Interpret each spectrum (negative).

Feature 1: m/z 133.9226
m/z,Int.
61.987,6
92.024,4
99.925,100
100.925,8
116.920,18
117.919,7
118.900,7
Reads as inorganic or metal-containing ion. Elutes at 6.5 min. CE 40.

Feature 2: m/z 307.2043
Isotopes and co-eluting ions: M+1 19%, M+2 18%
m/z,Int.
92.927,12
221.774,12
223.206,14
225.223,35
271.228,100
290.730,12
Ion formula C16H32ClO3-; adduct and structure open. This ion alone may not settle the call. Elutes at 6.5 min. CE 40.

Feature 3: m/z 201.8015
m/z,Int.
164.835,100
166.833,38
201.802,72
Reads as inorganic or metal-containing ion. Elutes at 6.5 min. CE 40.

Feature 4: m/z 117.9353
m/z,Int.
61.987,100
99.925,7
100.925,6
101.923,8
Reads as inorganic or metal-containing ion. The spectrum may be mixed. Elutes at 6.5 min. CE 40.

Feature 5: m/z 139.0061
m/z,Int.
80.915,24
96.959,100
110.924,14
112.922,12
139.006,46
C3H7O4S-; most likely C3H8O4S as [M-H]-. No structure assigned. The spectrum may be mixed. Elutes at 6.5 min. CE 40.
Peak assignments: 96.959 HO4S-; 139.006 C3H7O4S- (precursor)
Ranked candidates for C3H8O4S [M-H]-: 0.10 propyl hydrogen sulfate, CCCOS(=O)(=O)O; 0.08 propan-2-yl hydrogen sulfate, CC(C)OS(=O)(=O)O; 0.82 none of these

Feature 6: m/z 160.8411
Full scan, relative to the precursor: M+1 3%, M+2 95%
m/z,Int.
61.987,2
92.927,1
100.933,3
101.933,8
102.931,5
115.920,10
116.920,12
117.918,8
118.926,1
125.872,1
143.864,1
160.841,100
Reads as inorganic or metal-containing ion. Elutes at 6.5 min. CE 40.

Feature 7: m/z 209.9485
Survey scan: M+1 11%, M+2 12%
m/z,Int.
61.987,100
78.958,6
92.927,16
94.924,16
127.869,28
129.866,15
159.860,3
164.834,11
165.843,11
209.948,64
Reads as inorganic or metal-containing ion. Elutes at 6.5 min. CE 40.

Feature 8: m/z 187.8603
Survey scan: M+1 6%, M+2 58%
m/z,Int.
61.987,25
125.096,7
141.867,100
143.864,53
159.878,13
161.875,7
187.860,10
Reads as inorganic or metal-containing ion. Elutes at 6.5 min. CE 40.

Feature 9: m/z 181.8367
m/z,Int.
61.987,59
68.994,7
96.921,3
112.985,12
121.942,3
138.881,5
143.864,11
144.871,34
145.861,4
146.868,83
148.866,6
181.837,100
Reads as inorganic or metal-containing ion. Elutes at 6.5 min. CE 40.

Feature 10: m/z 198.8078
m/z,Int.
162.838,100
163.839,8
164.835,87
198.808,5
Reads as inorganic or metal-containing ion. Elutes at 6.5 min. CE 40.

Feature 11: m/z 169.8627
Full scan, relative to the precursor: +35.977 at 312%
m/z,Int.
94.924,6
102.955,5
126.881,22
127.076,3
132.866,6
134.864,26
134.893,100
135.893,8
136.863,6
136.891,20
Reads as inorganic or metal-containing ion. Elutes at 6.5 min. CE 40.

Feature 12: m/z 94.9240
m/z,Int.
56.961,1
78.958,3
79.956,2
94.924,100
Reads as inorganic or metal-containing ion. This scan alone may not settle the call. Elutes at 6.5 min. CE 40.

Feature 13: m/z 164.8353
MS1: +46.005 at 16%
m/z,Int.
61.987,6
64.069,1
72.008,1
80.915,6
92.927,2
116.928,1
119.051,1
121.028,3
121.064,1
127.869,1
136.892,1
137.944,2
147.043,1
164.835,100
Reads as inorganic or metal-containing ion. Elutes at 6.5 min. CE 40.

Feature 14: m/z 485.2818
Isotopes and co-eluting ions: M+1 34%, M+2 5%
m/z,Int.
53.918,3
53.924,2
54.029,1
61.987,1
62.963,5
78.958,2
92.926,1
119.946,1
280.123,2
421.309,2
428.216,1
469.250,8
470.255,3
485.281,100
Tentative composition C29H42O4P-. This scan alone may not settle the call. Elutes at 6.5 min. CE 40.

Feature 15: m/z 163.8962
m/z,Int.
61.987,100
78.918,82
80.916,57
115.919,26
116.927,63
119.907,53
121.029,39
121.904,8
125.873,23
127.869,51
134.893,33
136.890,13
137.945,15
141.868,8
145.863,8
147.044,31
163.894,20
Reads as inorganic or metal-containing ion. Elutes at 6.5 min. CE 40.

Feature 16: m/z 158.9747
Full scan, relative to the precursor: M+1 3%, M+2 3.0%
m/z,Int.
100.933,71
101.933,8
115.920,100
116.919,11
Reads as inorganic or metal-containing ion. Elutes at 6.5 min. CE 40.

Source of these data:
Source: Homo sapiens
MS platform: Thermo Q Exactive HF-X Orbitrap
Method: negative ion mode
Genotype: ESRP1 knockdown (shRNA)
Material: gastric cancer cells
Strain: SNU-668 Erastin-resistant
Run details: chromatography: Reversed phase; ACQUITY UPLC HSS T3 (100 x 2.1 mm, 1.8 µm); sample source: siESRP1_1
Data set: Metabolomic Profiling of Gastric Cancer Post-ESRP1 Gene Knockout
